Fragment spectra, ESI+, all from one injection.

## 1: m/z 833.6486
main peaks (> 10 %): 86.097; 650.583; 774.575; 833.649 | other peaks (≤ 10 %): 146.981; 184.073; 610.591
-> Composition C47H91N2NaO6P+; not identified further. Retention time: 657 s. CE 25.

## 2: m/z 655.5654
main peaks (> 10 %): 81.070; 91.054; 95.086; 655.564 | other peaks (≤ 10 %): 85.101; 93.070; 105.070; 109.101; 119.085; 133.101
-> Ion C43H75O4+, likely [M+H-H2O]+ of C43H76O5; structure open. (p = 0.87). Retention time: 657 s. CE 25.
Peak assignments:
m/z 655.564 C43H75O4+ precursor
m/z 133.101 C10H13+
m/z 119.085 C9H11+
m/z 109.101 C8H13+
m/z 105.070 C8H9+
m/z 95.086 C7H11+
m/z 93.070 C7H9+
m/z 91.054 C7H7+
m/z 85.101 C6H13+
m/z 81.070 C6H9+

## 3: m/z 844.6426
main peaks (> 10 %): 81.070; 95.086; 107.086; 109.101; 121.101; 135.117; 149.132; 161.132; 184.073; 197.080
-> Fragments with one fitting formula: 161.132 C12H17+, 135.117 C10H15+, 121.101 C9H13+, 109.101 C8H13+, 107.086 C8H11+, 95.086 C7H11+, 81.070 C6H9+. Formula: undetermined. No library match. Retention time: 659 s. CE 25.

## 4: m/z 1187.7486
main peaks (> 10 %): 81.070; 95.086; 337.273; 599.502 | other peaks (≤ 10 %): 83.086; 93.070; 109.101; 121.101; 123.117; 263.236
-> Tentative composition C63H113O16P2+. Much of the strong signal is not assigned to this ion. Retention time: 659 s. CE 25.

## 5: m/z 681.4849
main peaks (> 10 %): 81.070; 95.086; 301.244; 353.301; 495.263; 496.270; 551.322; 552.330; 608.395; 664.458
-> Composition C41H70KO5+; not identified further. Another ion of the same compound would help confirm this. Retention time: 659 s. CE 25.

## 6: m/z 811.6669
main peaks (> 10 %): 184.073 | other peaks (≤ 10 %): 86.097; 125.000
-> Likely the lipid SM 42:3;O2 (C47H91N2O6P, [M+H]+). (p = 0.76). Retention time: 660 s. CE 25.
Peak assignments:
m/z 184.073 C5H15NO4P+
m/z 86.097 C5H12N+

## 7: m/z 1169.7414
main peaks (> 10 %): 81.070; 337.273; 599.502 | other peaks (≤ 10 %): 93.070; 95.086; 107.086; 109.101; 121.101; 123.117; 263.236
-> Tentative composition C63H111O15P2+. Another ion of the same compound would help confirm this. Much of the strong signal is not assigned to this ion. Retention time: 660 s. CE 25.

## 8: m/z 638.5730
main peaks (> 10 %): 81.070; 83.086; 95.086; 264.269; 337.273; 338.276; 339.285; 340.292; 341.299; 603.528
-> Composition C39H76NO5+; not identified further. Retention time: 661 s. CE 25.

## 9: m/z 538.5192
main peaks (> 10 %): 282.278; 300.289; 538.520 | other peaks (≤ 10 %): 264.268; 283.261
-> Composition C34H68NO3+; not identified further. Retention time: 662 s. CE 25.

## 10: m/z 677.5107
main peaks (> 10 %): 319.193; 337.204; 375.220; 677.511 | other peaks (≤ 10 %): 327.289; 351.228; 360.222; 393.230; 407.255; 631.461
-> Composition C42H70NaO5+; not identified further. Another ion of the same compound would help confirm this. Retention time: 662 s. CE 25.

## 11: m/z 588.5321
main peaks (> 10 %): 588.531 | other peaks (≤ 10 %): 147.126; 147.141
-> A weak lead: Cer 36:1;O2, C36H71NO3, [M+Na]+. Another ion of the same compound would help confirm this. (p = 0.67). Retention time: 664 s. CE 25.

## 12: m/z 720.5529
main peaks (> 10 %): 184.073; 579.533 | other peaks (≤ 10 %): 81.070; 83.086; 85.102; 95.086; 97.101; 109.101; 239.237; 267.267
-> Composition C39H79NO8P+; not identified further. Retention time: 664 s. CE 25.

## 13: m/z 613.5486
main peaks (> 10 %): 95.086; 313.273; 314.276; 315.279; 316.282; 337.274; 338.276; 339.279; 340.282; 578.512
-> Fragments with one fitting formula: 95.086 C7H11+. Formula: undetermined. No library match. Retention time: 665 s. CE 25.

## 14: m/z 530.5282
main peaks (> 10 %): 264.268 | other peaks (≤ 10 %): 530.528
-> Tentative composition C36H68NO+. Another ion of the same compound would help confirm this. Retention time: 665 s. CE 25.

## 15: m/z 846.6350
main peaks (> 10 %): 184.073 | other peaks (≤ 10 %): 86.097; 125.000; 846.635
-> Tentative composition C48H90NNaO7P+. Class: Glycerophospholipids. Another ion of the same compound would help confirm this. (p = 0.87). Retention time: 666 s. CE 25.
Peak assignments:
m/z 846.635 C48H90NNaO7P+ precursor
m/z 86.097 C5H12N+

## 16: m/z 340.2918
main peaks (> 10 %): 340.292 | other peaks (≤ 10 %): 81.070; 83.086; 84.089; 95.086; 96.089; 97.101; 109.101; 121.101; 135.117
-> [M+H-H2O]+ of MG 18:1, C21H40O4. What was isolated is the M+1 isotope of that ion. (p = 0.91). Retention time: 666 s. CE 25.

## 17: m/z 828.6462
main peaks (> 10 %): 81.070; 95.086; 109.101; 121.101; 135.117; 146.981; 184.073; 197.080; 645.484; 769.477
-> Tentative composition C54H86NO5+. This scan alone may not settle the call. (p = 0.72). Retention time: 666 s. CE 25.
Peak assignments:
m/z 197.080 C10H13O4+
m/z 184.073 C9H12O4+•
m/z 135.117 C10H15+
m/z 121.101 C9H13+
m/z 109.101 C8H13+
m/z 95.086 C7H11+
m/z 81.070 C6H9+

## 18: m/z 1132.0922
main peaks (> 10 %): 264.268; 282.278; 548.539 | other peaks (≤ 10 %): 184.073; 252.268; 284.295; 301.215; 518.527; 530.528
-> Tentative composition C72H143N2O6+. Retention time: 666 s. CE 25.

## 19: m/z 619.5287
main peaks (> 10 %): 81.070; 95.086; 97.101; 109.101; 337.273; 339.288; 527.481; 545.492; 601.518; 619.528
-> Tentative composition C39H71O5+. Retention time: 667 s. CE 25.
Peak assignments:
m/z 619.528 C39H71O5+ precursor
m/z 601.518 C39H69O4+ (H2O lost)
m/z 545.492 C36H65O3+ (C3H6O2 lost)
m/z 527.481 C36H63O2+ (C3H8O3 lost)
m/z 109.101 C8H13+
m/z 97.101 C7H13+
m/z 95.086 C7H11+
m/z 81.070 C6H9+

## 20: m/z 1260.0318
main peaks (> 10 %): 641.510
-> Tentative composition C78H140NaO10+. Much of the strong signal is not assigned to this ion. Retention time: 668 s. CE 25.

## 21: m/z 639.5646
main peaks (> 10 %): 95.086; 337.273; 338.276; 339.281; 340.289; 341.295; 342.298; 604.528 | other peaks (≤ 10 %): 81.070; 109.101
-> Tentative composition C38H75N2O5+. Another ion of the same compound would help confirm this. (p = 0.60). Retention time: 668 s. CE 25.
Peak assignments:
m/z 341.295 C23H37N2+
m/z 340.289 C23H36N2+•
m/z 339.281 C23H35N2+
m/z 109.101 C8H13+
m/z 95.086 C7H11+
m/z 81.070 C6H9+

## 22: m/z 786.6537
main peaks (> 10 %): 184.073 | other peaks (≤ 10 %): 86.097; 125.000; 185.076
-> Likely the lipid SM 40:2;O2 (C45H89N2O6P, [M+H]+). What was isolated is the M+1 isotope of that ion. (p = 0.90) The spectrum may be mixed. Retention time: 668 s. CE 25.

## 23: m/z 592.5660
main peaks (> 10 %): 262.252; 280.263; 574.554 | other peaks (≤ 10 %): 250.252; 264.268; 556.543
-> Composition C38H74NO3+; not identified further. This scan alone may not settle the call. Retention time: 672 s. CE 25.

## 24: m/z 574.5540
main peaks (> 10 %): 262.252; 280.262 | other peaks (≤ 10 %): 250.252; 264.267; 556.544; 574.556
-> Tentative composition C38H72NO2+. Another ion of the same compound would help confirm this. Retention time: 673 s. CE 25.

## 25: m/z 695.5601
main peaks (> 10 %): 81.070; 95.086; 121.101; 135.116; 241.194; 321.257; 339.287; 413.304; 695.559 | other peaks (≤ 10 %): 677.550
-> Tentative composition C45H75O5+. Retention time: 674 s. CE 25.

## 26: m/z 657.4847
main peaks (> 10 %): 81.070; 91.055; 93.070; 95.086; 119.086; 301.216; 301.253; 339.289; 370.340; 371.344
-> Tentative composition C39H70KO5+. Another ion of the same compound would help confirm this. (p = 0.85). Retention time: 674 s. CE 25.
Peak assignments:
m/z 339.289 C21H39O3+
m/z 301.253 C21H33O+
m/z 301.216 C20H29O2+
m/z 119.086 C9H11+
m/z 95.086 C7H11+
m/z 93.070 C7H9+
m/z 91.055 C7H7+
m/z 81.070 C6H9+

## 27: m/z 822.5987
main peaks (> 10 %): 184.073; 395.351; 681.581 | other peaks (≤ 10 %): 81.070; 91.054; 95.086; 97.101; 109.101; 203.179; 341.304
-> Composition C47H85NO8P+; not identified further. Retention time: 674 s. CE 25.

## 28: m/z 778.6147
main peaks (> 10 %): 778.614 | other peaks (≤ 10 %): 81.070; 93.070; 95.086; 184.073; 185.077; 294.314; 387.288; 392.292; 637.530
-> Fragments with one fitting formula: 95.086 C7H11+, 93.070 C7H9+, 81.070 C6H9+. Formula: undetermined. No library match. Retention time: 675 s. CE 25.

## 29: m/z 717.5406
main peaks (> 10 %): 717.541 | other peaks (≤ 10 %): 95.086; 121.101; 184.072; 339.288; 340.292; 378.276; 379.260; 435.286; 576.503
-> Composition C45H74NaO5+; not identified further. Another ion of the same compound would help confirm this. Retention time: 675 s. CE 25.

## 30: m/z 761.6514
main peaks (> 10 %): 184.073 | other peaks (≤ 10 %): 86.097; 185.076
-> Ion C43H90N2O6P+, likely [M+H]+ of C43H89N2O6P; structure open. (p = 0.88). Retention time: 675 s. CE 25.
Peak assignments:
m/z 184.073 C5H15NO4P+

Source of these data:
MS platform: Thermo Q Exactive Plus Orbitrap
Study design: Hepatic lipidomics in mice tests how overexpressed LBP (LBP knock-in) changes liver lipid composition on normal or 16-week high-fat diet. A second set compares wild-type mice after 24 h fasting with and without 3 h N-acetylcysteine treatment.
Method: positive mode, reversed phase C18
Run type: pooled QC
This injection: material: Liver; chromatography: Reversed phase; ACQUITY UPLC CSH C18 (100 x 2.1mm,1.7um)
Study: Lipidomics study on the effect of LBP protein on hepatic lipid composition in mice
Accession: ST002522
